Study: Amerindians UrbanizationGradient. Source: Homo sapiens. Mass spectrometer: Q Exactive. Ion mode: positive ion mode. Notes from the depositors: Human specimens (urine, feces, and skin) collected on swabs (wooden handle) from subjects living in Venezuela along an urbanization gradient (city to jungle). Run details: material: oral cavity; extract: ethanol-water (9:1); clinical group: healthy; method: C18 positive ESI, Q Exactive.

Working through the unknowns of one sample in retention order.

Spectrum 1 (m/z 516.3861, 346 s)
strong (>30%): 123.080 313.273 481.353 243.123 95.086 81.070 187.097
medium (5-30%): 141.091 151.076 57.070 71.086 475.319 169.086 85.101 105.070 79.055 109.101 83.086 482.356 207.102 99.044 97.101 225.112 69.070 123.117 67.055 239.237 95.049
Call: Tentative composition C28H54NO7+.
Annotated peaks: 481.353: C28H49O6+ loss of H2O + NH3; 313.273: C19H37O3+; 243.123: C12H19O5+; 239.237: C16H31O+; 225.112: C12H17O4+; 207.102: C12H15O3+; 187.097: C9H15O4+; 169.086: C9H13O3+; 151.076: C9H11O2+; 141.091: C8H13O2+; 123.117: C9H15+; 123.080: C8H11O+; 109.101: C8H13+; 105.070: C8H9+; 99.044: C5H7O2+; 97.101: C7H13+; 95.086: C7H11+; 95.049: C6H7O+; 85.101: C6H13+; 83.086: C6H11+; 81.070: C6H9+; 79.055: C6H7+; 71.086: C5H11+; 69.070: C5H9+; 67.055: C5H7+; 57.070: C4H9+

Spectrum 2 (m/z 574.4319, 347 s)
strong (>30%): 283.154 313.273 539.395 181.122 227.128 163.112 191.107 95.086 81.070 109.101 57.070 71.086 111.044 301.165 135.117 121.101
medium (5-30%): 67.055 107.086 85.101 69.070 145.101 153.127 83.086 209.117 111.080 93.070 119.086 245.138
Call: Tentative composition C31H60NO8+.
Annotated peaks: 539.395: C31H55O7+ loss of H2O + NH3; 313.273: C19H37O3+; 301.165: C15H25O6+; 283.154: C15H23O5+; 245.138: C12H21O5+; 227.128: C12H19O4+; 209.117: C12H17O3+; 191.107: C12H15O2+; 181.122: C11H17O2+; 163.112: C11H15O+; 153.127: C10H17O+; 145.101: C11H13+; 119.086: C9H11+; 111.080: C7H11O+; 111.044: C6H7O2+; 109.101: C8H13+; 107.086: C8H11+; 95.086: C7H11+; 93.070: C7H9+; 85.101: C6H13+; 83.086: C6H11+; 81.070: C6H9+; 71.086: C5H11+; 69.070: C5H9+; 67.055: C5H7+; 57.070: C4H9+

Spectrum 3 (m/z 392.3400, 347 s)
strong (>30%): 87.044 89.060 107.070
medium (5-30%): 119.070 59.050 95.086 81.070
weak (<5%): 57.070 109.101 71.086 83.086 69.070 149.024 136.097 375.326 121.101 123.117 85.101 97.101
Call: Tentative composition C21H46NO5+. Confidence 0.61.
Annotated peaks: 119.070: C5H11O3+; 107.070: C4H11O3+; 95.086: C7H11+; 87.044: C4H7O2+; 81.070: C6H9+; 59.050: C3H7O+
Structure candidates for C21H42O5 [M+NH4]+, most likely first: 0.06 2-[2-(2-tridecoxyethoxy)ethoxy]ethyl acetate, CCCCCCCCCCCCCOCCOCCOCCOC(C)=O; 0.04 CCCCCCCCCCCCCCCC(=O)OCOCCOCCO (in silico); 0.90 not listed

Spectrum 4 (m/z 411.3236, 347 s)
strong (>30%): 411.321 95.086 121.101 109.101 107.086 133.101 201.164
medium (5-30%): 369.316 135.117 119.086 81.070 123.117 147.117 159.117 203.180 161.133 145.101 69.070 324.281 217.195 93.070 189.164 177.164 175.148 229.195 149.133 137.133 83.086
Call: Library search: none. Candidate ion formulas, none certain: C28H43O2+ (score 0.43, explains 100%); C26H44NaO2+ (score 0.20, explains 100%). Fragments with one fitting formula: 161.133 C12H17+, 159.117 C12H15+, 149.133 C11H17+, 147.117 C11H15+, 145.101 C11H13+, 137.133 C10H17+, 123.117 C9H15+, 119.086 C9H11+, 109.101 C8H13+, 107.086 C8H11+, 95.086 C7H11+, 93.070 C7H9+, 83.086 C6H11+, 81.070 C6H9+, 69.070 C5H9+.

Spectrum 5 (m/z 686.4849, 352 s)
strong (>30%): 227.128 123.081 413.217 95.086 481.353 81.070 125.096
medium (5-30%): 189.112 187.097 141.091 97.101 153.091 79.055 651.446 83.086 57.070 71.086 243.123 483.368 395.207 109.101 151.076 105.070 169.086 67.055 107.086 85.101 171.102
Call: Tentative composition C37H68NO10+.
Annotated peaks: 651.446: C37H63O9+ loss of H2O + NH3; 483.368: C28H51O6+; 481.353: C28H49O6+; 413.217: C21H33O8+; 243.123: C12H19O5+; 227.128: C12H19O4+; 189.112: C9H17O4+; 187.097: C9H15O4+; 171.102: C9H15O3+; 169.086: C9H13O3+; 153.091: C9H13O2+; 151.076: C9H11O2+; 141.091: C8H13O2+; 125.096: C8H13O+; 123.081: C8H11O+; 109.101: C8H13+; 107.086: C8H11+; 105.070: C8H9+; 97.101: C7H13+; 95.086: C7H11+; 85.101: C6H13+; 83.086: C6H11+; 81.070: C6H9+; 79.055: C6H7+; 71.086: C5H11+; 67.055: C5H7+; 57.070: C4H9+

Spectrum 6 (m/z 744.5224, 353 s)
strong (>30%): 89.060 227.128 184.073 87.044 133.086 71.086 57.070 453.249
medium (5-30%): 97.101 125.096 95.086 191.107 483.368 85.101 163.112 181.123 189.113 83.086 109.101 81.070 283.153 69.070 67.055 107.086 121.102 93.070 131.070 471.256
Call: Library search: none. No formula scored well. Fragments with one fitting formula: 109.101 C8H13+, 107.086 C8H11+, 97.101 C7H13+, 95.086 C7H11+, 93.070 C7H9+, 89.060 C4H9O2+, 87.044 C4H7O2+, 85.101 C6H13+, 83.086 C6H11+, 81.070 C6H9+, 71.086 C5H11+, 69.070 C5H9+, 67.055 C5H7+, 57.070 C4H9+. Possible markers: 89.060 (polyethylene glycol unit).

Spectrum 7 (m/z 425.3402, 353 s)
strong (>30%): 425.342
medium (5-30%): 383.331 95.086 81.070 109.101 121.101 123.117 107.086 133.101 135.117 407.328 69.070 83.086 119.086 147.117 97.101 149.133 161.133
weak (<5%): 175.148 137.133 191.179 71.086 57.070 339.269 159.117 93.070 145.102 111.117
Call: Ion formula C29H45O2+; adduct and structure open. A better scan would help confirm this. Confidence 0.96.
Annotated peaks: 425.342: precursor; 383.331: C27H43O+ loss of C2H2O; 339.269: C24H35O+ loss of C5H10O; 191.179: C14H23+; 175.148: C13H19+; 161.133: C12H17+; 159.117: C12H15+; 149.133: C11H17+; 147.117: C11H15+; 145.102: C11H13+; 137.133: C10H17+; 123.117: C9H15+; 119.086: C9H11+; 111.117: C8H15+; 109.101: C8H13+; 107.086: C8H11+; 97.101: C7H13+; 95.086: C7H11+; 93.070: C7H9+; 83.086: C6H11+; 81.070: C6H9+; 71.086: C5H11+; 69.070: C5H9+; 57.070: C4H9+

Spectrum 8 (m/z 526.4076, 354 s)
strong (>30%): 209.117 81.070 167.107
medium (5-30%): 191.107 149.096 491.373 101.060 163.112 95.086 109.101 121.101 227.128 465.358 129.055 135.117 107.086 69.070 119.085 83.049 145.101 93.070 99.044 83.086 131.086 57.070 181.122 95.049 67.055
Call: Ion C30H56NO6+, likely [M+NH4]+ of C30H52O6; structure open. Confidence 0.78.
Annotated peaks: 491.373: C30H51O5+ loss of H2O + NH3; 465.358: C28H49O5+ loss of C2H7NO; 227.128: C12H19O4+; 209.117: C12H17O3+; 191.107: C12H15O2+; 181.122: C11H17O2+; 167.107: C10H15O2+; 163.112: C11H15O+; 149.096: C10H13O+; 145.101: C11H13+; 131.086: C10H11+; 129.055: C6H9O3+; 119.085: C9H11+; 109.101: C8H13+; 107.086: C8H11+; 101.060: C5H9O2+; 99.044: C5H7O2+; 95.086: C7H11+; 95.049: C6H7O+; 93.070: C7H9+; 83.086: C6H11+; 83.049: C5H7O+; 81.070: C6H9+; 69.070: C5H9+; 67.055: C5H7+; 57.070: C4H9+

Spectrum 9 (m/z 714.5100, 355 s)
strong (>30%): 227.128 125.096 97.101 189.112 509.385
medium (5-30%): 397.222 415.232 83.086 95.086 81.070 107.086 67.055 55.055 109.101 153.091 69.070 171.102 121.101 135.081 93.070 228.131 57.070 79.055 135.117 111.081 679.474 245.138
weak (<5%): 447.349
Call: Tentative composition C39H72NO10+.
Annotated peaks: 509.385: C30H53O6+; 447.349: C28H47O4+; 415.232: C21H35O8+; 397.222: C21H33O7+; 245.138: C12H21O5+; 227.128: C12H19O4+; 189.112: C9H17O4+; 171.102: C9H15O3+; 153.091: C9H13O2+; 135.081: C9H11O+; 125.096: C8H13O+; 111.081: C7H11O+; 109.101: C8H13+; 107.086: C8H11+; 97.101: C7H13+; 95.086: C7H11+; 93.070: C7H9+; 83.086: C6H11+; 81.070: C6H9+; 79.055: C6H7+; 69.070: C5H9+; 67.055: C5H7+; 57.070: C4H9+; 55.055: C4H7+

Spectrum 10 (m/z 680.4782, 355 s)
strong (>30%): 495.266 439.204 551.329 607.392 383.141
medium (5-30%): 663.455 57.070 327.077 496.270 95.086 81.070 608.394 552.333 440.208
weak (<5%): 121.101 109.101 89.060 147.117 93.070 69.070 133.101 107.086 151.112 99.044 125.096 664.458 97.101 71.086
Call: [M+NH4]+ of C42H63O4P, probably Tris(2,4-di-tert-butylphenyl)phosphate, CC(C)(C)c1ccc(OP(=O)(Oc2ccc(C(C)(C)C)cc2C(C)(C)C)Oc2ccc(C(C)(C)C)cc2C(C)(C)C)c(C(C)(C)C)c1. Confidence 0.84.
Annotated peaks: 663.455: C42H64O4P+ loss of NH3; 607.392: C38H56O4P+ loss of C4H11N; 551.329: C34H48O4P+; 495.266: C30H40O4P+; 439.204: C26H32O4P+; 383.141: C22H24O4P+; 327.077: C18H16O4P+; 147.117: C11H15+; 109.101: C8H13+; 95.086: C7H11+; 93.070: C7H9+; 81.070: C6H9+; 57.070: C4H9+ from *C(C)(C)C
Structure candidates for C42H63O4P [M+NH4]+, most likely first: 0.84 Tris(2,4-di-tert-butylphenyl)phosphate, CC(C)(C)c1ccc(OP(=O)(Oc2ccc(C(C)(C)C)cc2C(C)(C)C)Oc2ccc(C(C)(C)C)cc2C(C)(C)C)c(C(C)(C)C)c1; 0.16 not listed

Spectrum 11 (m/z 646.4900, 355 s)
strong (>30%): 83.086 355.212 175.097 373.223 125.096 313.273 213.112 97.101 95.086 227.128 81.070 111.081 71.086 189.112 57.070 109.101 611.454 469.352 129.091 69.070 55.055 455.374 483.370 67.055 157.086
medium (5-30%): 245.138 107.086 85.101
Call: Tentative composition C35H68NO9+.
Annotated peaks: 611.454: C35H63O8+ loss of H2O + NH3; 483.370: C28H51O6+; 469.352: C27H49O6+; 455.374: C27H51O5+; 373.223: C19H33O7+; 355.212: C19H31O6+; 313.273: C19H37O3+; 245.138: C12H21O5+; 227.128: C12H19O4+; 213.112: C11H17O4+; 189.112: C9H17O4+; 175.097: C8H15O4+; 157.086: C8H13O3+; 129.091: C7H13O2+; 125.096: C8H13O+; 111.081: C7H11O+; 109.101: C8H13+; 107.086: C8H11+; 97.101: C7H13+; 95.086: C7H11+; 85.101: C6H13+; 83.086: C6H11+; 81.070: C6H9+; 71.086: C5H11+; 69.070: C5H9+; 67.055: C5H7+; 57.070: C4H9+; 55.055: C4H7+

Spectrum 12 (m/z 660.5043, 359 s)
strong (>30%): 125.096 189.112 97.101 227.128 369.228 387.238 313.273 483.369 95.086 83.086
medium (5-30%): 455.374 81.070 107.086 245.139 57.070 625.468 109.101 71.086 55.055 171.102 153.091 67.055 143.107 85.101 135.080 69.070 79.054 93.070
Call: Tentative composition C36H70NO9+.
Annotated peaks: 625.468: C36H65O8+ loss of H2O + NH3; 483.369: C28H51O6+; 455.374: C27H51O5+; 387.238: C20H35O7+; 313.273: C19H37O3+; 245.139: C12H21O5+; 227.128: C12H19O4+; 189.112: C9H17O4+; 171.102: C9H15O3+; 153.091: C9H13O2+; 143.107: C8H15O2+; 135.080: C9H11O+; 125.096: C8H13O+; 109.101: C8H13+; 107.086: C8H11+; 97.101: C7H13+; 95.086: C7H11+; 93.070: C7H9+; 85.101: C6H13+; 83.086: C6H11+; 81.070: C6H9+; 79.054: C6H7+; 71.086: C5H11+; 69.070: C5H9+; 67.055: C5H7+; 57.070: C4H9+; 55.055: C4H7+

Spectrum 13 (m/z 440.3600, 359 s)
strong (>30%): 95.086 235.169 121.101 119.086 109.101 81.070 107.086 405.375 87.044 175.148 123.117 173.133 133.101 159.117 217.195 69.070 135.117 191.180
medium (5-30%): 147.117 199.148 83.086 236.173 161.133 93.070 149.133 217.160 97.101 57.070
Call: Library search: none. No formula scored well. Fragments with one fitting formula: 173.133 C13H17+, 161.133 C12H17+, 159.117 C12H15+, 149.133 C11H17+, 147.117 C11H15+, 123.117 C9H15+, 119.086 C9H11+, 109.101 C8H13+, 107.086 C8H11+, 97.101 C7H13+, 95.086 C7H11+, 93.070 C7H9+, 87.044 C4H7O2+, 83.086 C6H11+, 81.070 C6H9+, 69.070 C5H9+, 57.070 C4H9+.

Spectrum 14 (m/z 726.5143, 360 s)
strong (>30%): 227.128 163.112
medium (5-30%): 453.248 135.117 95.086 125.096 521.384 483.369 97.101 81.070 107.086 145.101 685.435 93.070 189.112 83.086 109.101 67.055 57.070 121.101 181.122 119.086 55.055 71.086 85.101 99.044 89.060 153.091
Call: Ion C40H72NO10+, likely [M+NH4]+ of C40H68O10; structure open. Confidence 0.81.
Annotated peaks: 521.384: C31H53O6+; 483.369: C28H51O6+; 453.248: C24H37O8+; 227.128: C12H19O4+; 189.112: C9H17O4+; 181.122: C11H17O2+; 163.112: C11H15O+; 153.091: C9H13O2+; 145.101: C11H13+; 125.096: C8H13O+; 119.086: C9H11+; 109.101: C8H13+; 107.086: C8H11+; 99.044: C5H7O2+; 97.101: C7H13+; 95.086: C7H11+; 93.070: C7H9+; 85.101: C6H13+; 83.086: C6H11+; 81.070: C6H9+; 71.086: C5H11+; 67.055: C5H7+; 57.070: C4H9+; 55.055: C4H7+

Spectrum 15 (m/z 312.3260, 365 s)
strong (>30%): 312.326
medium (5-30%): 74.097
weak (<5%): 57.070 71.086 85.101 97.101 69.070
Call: [M+H]+ of C20H41NO; a weak lead is N,N-diethylhexadecanamide, CCCCCCCCCCCCCCCC(=O)N(CC)CC or something close to it. Class: Fatty Acyls. Confidence 0.70.
Annotated peaks: 312.326: precursor; 97.101: C7H13+; 85.101: C6H13+; 74.097: C4H12N+; 71.086: C5H11+; 57.070: C4H9+
Structure candidates for C20H41NO [M+H]+, most likely first: 0.70 N,N-diethylhexadecanamide, CCCCCCCCCCCCCCCC(=O)N(CC)CC; 0.30 not listed

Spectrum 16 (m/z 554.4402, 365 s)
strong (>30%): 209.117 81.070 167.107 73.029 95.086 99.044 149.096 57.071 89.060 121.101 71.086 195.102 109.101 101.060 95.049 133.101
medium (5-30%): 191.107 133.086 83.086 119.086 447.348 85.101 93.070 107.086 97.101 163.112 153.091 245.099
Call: Tentative composition C32H60NO6+. This ion alone may not settle the call. Confidence 0.84.
Annotated peaks: 209.117: C12H17O3+; 195.102: C11H15O3+; 191.107: C12H15O2+; 167.107: C10H15O2+; 163.112: C11H15O+; 153.091: C9H13O2+; 149.096: C10H13O+; 119.086: C9H11+; 109.101: C8H13+; 107.086: C8H11+; 101.060: C5H9O2+; 99.044: C5H7O2+; 97.101: C7H13+; 95.086: C7H11+; 95.049: C6H7O+; 93.070: C7H9+; 85.101: C6H13+; 83.086: C6H11+; 81.070: C6H9+; 73.029: C3H5O2+; 71.086: C5H11+; 57.071: C4H9+

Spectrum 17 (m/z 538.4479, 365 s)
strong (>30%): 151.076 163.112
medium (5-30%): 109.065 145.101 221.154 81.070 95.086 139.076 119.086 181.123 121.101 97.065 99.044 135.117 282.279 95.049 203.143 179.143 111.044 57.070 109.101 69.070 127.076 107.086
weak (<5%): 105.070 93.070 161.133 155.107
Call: Tentative composition C32H60NO5+. A better scan would help confirm this. Confidence 0.74.
Annotated peaks: 282.279: C18H36NO+; 221.154: C14H21O2+; 203.143: C14H19O+; 181.123: C11H17O2+; 179.143: C12H19O+; 163.112: C11H15O+; 161.133: C12H17+; 155.107: C9H15O2+; 151.076: C9H11O2+; 145.101: C11H13+; 139.076: C8H11O2+; 127.076: C7H11O2+; 119.086: C9H11+; 111.044: C6H7O2+; 109.101: C8H13+; 109.065: C7H9O+; 107.086: C8H11+; 105.070: C8H9+; 99.044: C5H7O2+; 97.065: C6H9O+; 95.086: C7H11+; 95.049: C6H7O+; 93.070: C7H9+; 81.070: C6H9+; 69.070: C5H9+; 57.070: C4H9+

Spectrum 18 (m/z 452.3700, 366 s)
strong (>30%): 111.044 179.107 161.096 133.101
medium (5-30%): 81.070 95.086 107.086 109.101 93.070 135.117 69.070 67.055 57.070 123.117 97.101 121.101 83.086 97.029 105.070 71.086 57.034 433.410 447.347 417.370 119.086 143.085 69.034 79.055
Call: Tentative composition C27H50NO4+. Confidence 0.59.
Annotated peaks: 179.107: C11H15O2+; 161.096: C11H13O+; 143.085: C11H11+; 123.117: C9H15+; 119.086: C9H11+; 111.044: C6H7O2+; 109.101: C8H13+; 107.086: C8H11+; 105.070: C8H9+; 97.101: C7H13+; 97.029: C5H5O2+; 95.086: C7H11+; 93.070: C7H9+; 83.086: C6H11+; 81.070: C6H9+; 79.055: C6H7+; 71.086: C5H11+; 69.070: C5H9+; 69.034: C4H5O+; 67.055: C5H7+; 57.070: C4H9+; 57.034: C3H5O+

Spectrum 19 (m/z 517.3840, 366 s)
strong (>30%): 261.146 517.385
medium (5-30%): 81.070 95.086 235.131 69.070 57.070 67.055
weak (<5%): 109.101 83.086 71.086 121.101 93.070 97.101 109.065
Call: Ion C30H54NaO5+, likely [M+Na]+ of C30H54O5; structure open. A better scan would help confirm this. Confidence 0.78.
Annotated peaks: 517.385: precursor; 261.146: C14H22NaO3+; 235.131: C12H20NaO3+; 109.101: C8H13+; 95.086: C7H11+; 83.086: C6H11+; 81.070: C6H9+; 71.086: C5H11+; 69.070: C5H9+; 67.055: C5H7+; 57.070: C4H9+
